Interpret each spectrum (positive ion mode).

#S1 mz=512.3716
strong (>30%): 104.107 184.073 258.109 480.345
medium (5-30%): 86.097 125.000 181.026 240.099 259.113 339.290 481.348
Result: Likely formula C25H54NO7P ([M+H]+, ion C25H55NO7P+). Likely class: Glycerophospholipids. Estimated probability 0.99. Observed at 427 s.
Assigned peaks: 480.345 = C24H51NO6P+ (CH4O lost) | 240.099 = C8H19NO5P+ | 184.073 = C5H15NO4P+ | 181.026 = C5H10O5P+ | 125.000 = C2H6O4P+ | 104.107 = C5H14NO+ | 86.097 = C5H12N+
Ranked candidates for C25H54NO7P [M+H]+: 1-O-(2-methoxyhexadecyl)-glycerol-3-phosphocholine, CCCCCCCCCCCCCCC(COCC(O)COP(=O)([O-])OCC[N+](C)(C)C)OC 23% | CCCCCCCCCCCCCCCC(OC)OCC(O)COP(=O)([O-])OCC[N+](C)(C)C (in silico) 13% | not listed 64%

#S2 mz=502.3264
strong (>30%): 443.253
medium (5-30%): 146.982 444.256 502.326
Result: Likely formula C24H50NO6P ([M+Na]+, ion C24H50NNaO6P+). Likely class: Glycerophospholipids. Estimated probability 0.99. Observed at 434 s.
Assigned peaks: 502.326 = C24H50NNaO6P+ precursor | 443.253 = C21H41NaO6P+ (C3H9N lost) | 146.982 = C2H5NaO4P+

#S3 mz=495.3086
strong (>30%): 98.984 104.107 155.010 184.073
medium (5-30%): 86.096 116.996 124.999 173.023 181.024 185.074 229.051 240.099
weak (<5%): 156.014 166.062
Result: Fragments with one fitting formula: 104.107 C5H14NO+, 86.096 C5H12N+. Often a marker: 104.107 (choline); isomers are possible. No formula scored well. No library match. Observed at 449 s.

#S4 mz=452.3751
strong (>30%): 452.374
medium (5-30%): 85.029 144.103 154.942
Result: Ion formula C27H50NO4+; adduct and structure open. This scan alone may not settle the call. Estimated probability 0.96. Observed at 463 s.
Assigned peaks: 452.374 = C27H50NO4+ precursor | 85.029 = C4H5O2+

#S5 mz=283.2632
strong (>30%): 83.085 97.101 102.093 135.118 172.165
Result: Likely formula C18H34O2 ([M+H]+, ion C18H35O2+). Some main peaks are unassigned, so the spectrum may be mixed. Observed at 539 s.

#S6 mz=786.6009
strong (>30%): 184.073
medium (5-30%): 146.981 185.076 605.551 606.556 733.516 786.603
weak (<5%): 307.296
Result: Ion formula C44H85NO8P+; adduct and structure open. Likely class: Glycerophospholipids. This scan alone may not settle the call. Estimated probability 0.98. Observed at 540 s.
Assigned peaks: 786.603 = C44H85NO8P+ precursor | 605.551 = C39H73O4+ | 184.073 = C5H15NO4P+

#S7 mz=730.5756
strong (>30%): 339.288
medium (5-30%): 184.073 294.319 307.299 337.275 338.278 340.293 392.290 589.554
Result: Ion formula C41H81NO7P+; adduct and structure open. This scan alone may not settle the call. Observed at 621 s.

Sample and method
Source given for the study: food metagenome
Instrument: maXis
Sample: method: C18 reverse phase, positive ESI, maXis Impact HD; material: food; extract: ethanol-water
Data set: GFOP - Food - Plate1-26;28
